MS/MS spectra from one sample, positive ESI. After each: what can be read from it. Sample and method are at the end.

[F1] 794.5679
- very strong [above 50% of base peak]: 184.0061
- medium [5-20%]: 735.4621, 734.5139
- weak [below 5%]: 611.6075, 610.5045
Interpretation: Ion formula probably C45H81NO8P+. Retention 18.0 min.

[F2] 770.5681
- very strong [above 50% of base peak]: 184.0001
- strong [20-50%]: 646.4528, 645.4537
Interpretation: Likely formula C43H80NO8P ([M+H]+, ion C43H81NO8P+). Retention 18.1 min.

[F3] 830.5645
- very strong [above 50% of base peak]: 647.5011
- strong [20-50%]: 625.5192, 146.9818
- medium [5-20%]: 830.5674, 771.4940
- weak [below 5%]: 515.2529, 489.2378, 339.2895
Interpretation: Mass differences fit C3H9N to 771.4940. Main product ions: 771.4940 C43H73NaO8P+, 625.5192 C41H69O4+, 146.9818 C2H5NaO4P+. Likely formula C46H82NO8P ([M+Na]+, ion C46H82NNaO8P+). Retention 18.8 min.

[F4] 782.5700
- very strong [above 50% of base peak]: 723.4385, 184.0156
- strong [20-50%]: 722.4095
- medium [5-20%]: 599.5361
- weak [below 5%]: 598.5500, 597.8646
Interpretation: Ion formula probably C44H81NO8P+. A better scan would help confirm this. Much of the strong signal is not assigned to this ion. Retention 19.0 min.

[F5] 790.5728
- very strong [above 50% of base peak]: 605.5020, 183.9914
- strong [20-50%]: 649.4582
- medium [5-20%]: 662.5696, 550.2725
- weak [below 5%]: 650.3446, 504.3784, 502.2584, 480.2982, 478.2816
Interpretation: Ion formula probably C46H81NO7P+. A better scan would help confirm this. Retention 19.1 min.

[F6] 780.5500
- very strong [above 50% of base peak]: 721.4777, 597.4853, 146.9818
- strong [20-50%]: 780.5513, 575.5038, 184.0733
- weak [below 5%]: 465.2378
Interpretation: Mass differences fit C3H9N to 721.4777. Fragments: 721.4777 C39H71NaO8P+, 575.5038 C37H67O4+, 146.9818 C2H5NaO4P+. Likely formula C42H80NO8P ([M+Na]+, ion C42H80NNaO8P+). Retention 19.2 min.

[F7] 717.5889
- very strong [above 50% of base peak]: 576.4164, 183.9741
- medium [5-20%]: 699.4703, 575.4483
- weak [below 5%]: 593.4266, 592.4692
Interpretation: Ion formula probably C40H82N2O6P+. A better scan would help confirm this. Much of the strong signal is not assigned to this ion. Retention 19.3 min.

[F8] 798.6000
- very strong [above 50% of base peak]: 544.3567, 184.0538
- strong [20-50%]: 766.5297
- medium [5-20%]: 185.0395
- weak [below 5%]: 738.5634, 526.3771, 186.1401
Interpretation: Ion formula probably C45H85NO8P+. A better scan would help confirm this. Retention 19.3 min.

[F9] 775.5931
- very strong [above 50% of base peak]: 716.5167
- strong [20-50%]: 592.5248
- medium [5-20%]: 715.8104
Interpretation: Ion formula probably C42H84N2O8P+. A better scan would help confirm this. Retention 19.4 min.

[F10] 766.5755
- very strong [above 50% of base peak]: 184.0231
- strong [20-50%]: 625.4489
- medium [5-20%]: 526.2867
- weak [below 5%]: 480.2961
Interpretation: Ion formula probably C44H81NO7P+. A better scan would help confirm this. Retention 19.5 min.

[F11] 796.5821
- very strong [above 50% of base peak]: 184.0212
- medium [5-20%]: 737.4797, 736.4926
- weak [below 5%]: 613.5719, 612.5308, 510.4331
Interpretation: Ion formula probably C45H83NO8P+. A better scan would help confirm this. Retention 19.6 min.

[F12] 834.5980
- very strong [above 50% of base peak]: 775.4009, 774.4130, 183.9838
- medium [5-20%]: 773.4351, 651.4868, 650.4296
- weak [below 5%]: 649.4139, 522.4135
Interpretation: Ion formula probably C48H85NO8P+. A better scan would help confirm this. Much of the strong signal is not assigned to this ion. Retention 19.7 min.

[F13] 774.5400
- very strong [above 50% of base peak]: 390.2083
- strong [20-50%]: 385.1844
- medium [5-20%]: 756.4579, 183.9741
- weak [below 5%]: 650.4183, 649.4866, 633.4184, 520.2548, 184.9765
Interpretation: The ion is C45H77NO7P+. A better scan would help confirm this. Retention 19.7 min.

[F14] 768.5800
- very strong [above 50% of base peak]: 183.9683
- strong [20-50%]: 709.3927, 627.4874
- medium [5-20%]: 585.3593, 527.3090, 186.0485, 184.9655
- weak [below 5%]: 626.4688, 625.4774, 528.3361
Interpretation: Ion formula probably C44H81NO7P+. What was isolated is the M+2 isotope of that ion. Retention 19.8 min.

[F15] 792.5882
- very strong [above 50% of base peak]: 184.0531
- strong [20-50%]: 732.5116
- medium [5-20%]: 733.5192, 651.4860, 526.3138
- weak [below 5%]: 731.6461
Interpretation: Tentatively the lipid PC 38:4 (C46H84NO8P, [M+H-H2O]+). Retention 19.8 min.

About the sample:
Sample origin: Homo sapiens
Mass spectrometer: LTQ Velos ETD
Preparation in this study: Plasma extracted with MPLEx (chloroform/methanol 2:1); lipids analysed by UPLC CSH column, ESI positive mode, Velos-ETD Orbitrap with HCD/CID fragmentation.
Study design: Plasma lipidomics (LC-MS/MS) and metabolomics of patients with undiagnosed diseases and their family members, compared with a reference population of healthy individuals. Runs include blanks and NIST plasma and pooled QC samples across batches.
Method: LC-MS/MS lipidomics, positive mode
Material: blood plasma
Clinical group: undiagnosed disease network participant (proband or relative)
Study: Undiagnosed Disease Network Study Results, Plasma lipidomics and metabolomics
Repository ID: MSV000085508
